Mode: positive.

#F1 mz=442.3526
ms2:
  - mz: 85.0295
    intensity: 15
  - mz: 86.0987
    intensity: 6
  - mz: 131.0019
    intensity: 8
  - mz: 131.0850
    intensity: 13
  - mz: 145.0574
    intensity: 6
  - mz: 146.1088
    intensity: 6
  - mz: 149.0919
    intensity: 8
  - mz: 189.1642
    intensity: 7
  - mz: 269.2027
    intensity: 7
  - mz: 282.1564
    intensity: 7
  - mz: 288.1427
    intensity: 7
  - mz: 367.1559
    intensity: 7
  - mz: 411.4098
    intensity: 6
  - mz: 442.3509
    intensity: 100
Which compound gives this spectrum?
Best ion formula, uncertain: C25H48NO5+. A better scan would help confirm this. RT = 6.3 min

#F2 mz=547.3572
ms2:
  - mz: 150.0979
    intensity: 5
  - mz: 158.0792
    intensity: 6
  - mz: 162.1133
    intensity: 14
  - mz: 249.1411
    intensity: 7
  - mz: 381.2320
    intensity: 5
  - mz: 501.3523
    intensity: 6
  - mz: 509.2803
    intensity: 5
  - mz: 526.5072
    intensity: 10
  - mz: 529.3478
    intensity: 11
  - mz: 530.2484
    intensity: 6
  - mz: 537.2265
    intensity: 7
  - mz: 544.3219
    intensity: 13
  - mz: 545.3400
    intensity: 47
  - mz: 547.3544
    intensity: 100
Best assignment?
Precursor loses H2O to 529.3478, CH2O2 to 501.3523. Low-mass fragments fit 162.1133 C7H16NO3+. RT = 6.2 min

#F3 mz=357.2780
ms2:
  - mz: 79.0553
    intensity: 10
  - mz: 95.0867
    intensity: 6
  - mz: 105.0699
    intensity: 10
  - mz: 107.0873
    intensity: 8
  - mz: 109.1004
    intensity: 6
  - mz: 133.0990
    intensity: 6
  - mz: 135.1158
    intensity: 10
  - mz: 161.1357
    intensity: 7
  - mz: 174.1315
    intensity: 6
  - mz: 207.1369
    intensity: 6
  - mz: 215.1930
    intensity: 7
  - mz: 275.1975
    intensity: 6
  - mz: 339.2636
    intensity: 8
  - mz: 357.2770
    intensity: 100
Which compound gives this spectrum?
Best ion formula, uncertain: C24H37O2+. RT = 6.3 min

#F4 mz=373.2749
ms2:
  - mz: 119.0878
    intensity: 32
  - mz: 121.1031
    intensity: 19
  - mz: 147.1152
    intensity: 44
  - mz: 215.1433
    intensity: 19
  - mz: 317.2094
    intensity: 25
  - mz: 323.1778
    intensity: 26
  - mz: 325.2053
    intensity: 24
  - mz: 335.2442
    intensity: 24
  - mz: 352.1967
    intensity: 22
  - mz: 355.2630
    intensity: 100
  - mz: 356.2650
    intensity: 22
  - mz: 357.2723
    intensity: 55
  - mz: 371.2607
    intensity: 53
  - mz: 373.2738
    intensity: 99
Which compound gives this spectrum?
Ion formula C24H37O3+; adduct and structure open. A better scan would help confirm this. Much of the strong signal is not assigned to this ion. RT = 6.2 min

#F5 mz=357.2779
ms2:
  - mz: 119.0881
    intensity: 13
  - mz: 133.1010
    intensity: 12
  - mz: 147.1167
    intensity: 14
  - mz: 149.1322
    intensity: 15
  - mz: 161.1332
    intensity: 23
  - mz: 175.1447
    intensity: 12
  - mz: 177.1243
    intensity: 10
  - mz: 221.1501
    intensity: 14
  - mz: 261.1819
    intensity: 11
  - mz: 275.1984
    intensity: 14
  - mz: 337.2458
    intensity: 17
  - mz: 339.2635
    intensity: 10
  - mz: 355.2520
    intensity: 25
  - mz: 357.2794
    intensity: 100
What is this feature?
Ion formula C24H37O2+; adduct and structure open. RT = 6.3 min

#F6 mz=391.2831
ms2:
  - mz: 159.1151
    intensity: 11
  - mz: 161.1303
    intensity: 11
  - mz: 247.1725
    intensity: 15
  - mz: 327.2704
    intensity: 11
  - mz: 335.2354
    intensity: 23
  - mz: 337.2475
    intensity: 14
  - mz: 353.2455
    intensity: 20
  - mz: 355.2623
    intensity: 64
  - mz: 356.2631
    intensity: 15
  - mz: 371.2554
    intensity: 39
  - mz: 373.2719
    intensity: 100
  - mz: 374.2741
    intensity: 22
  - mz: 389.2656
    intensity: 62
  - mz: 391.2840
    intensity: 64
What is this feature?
Ion formula C24H39O4+; adduct and structure open. A better scan would help confirm this. RT = 6.2 min

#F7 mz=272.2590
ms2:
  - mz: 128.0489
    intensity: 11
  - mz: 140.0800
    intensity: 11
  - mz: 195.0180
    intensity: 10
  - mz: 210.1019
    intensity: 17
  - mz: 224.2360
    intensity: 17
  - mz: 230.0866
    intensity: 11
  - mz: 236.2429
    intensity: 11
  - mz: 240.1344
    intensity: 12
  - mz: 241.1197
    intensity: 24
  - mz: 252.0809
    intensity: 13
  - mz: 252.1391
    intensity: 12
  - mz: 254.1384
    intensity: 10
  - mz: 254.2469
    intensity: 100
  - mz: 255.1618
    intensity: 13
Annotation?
Ion formula C16H34NO2+; adduct and structure open. A better scan would help confirm this. RT = 6.2 min

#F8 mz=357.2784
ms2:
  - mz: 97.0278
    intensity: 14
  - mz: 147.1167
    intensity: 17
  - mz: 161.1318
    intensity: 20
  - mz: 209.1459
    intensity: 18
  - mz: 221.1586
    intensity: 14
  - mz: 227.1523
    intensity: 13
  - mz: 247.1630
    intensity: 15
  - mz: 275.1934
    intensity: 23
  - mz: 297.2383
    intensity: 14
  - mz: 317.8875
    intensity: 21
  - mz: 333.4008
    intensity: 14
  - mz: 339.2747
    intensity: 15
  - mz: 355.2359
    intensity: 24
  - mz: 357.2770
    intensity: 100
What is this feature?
Ion formula C24H37O2+; adduct and structure open. A better scan would help confirm this. Much of the strong signal is not assigned to this ion. RT = 6.2 min

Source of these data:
Sample origin: Mus musculus
MS platform: maXis
Preparation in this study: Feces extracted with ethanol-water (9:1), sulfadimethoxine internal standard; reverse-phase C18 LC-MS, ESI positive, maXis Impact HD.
Material: feces
Genotype: Iga knockout
Antibiotics: none
Health: T1d, NASH driven HCC, no IgA
Treatment: high-fat diet
Method: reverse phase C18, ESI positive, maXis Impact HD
Strain: C57Bl/6
Extract: ethanol-water (9:1)
Time: 6 months
Dataset: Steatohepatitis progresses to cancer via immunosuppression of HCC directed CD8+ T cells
